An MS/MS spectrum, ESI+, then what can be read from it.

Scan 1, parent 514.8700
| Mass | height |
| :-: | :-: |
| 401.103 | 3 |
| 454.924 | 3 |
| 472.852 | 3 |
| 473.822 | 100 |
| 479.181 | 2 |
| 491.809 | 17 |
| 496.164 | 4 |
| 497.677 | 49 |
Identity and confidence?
Reads as inorganic or metal-containing ion. (p = 0.80). Observed at 5.8 min.

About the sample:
Species: Homo sapiens
Acquired on: LTQ Orbitrap Velos
Study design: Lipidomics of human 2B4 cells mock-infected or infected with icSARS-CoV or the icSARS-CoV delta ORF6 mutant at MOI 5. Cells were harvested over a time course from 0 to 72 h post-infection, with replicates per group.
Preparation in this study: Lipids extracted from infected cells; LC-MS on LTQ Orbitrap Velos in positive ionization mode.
Treatment: mock infection
Time: 60 h post-infection
Strain: 2B4
Method: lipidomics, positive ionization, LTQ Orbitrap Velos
Dose: MOI 5
Material: cells
Project: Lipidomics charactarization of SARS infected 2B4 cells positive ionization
